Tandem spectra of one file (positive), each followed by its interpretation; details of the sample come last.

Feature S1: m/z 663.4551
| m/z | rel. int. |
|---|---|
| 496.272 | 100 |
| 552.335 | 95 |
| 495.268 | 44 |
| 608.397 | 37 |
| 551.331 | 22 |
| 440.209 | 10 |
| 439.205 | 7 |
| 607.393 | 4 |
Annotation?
[M+H]+ of C42H63O4P, probably Tris(2,4-di-tert-butylphenyl)phosphate, CC(C)(C)c1ccc(OP(=O)(Oc2ccc(C(C)(C)C)cc2C(C)(C)C)Oc2ccc(C(C)(C)C)cc2C(C)(C)C)c(C(C)(C)C)c1. Retention time: 27.8 min.

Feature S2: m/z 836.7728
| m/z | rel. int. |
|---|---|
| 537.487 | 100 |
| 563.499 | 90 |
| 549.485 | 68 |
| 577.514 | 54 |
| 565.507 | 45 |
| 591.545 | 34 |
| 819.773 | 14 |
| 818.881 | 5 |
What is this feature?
Ion formula C52H102NO6+; adduct and structure open. Retention time: 27.9 min.

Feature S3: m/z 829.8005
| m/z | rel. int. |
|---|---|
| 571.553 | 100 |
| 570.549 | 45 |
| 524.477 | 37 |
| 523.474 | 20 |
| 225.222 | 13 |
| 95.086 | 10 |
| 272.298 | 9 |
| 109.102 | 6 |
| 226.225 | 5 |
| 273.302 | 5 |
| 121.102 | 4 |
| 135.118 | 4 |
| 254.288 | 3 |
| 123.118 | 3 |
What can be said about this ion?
Low-mass fragments fit 109.102 C8H13+, 95.086 C7H11+. Retention time: 27.8 min.

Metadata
Organism: Homo sapiens
Instrument: LTQ Orbitrap Velos
Preparation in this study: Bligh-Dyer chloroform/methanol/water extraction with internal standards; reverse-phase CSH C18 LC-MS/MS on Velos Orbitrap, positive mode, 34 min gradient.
Material: cells
Strain: HEK293T-ACE2
Time: 24 h
Treatment: mock infection
Data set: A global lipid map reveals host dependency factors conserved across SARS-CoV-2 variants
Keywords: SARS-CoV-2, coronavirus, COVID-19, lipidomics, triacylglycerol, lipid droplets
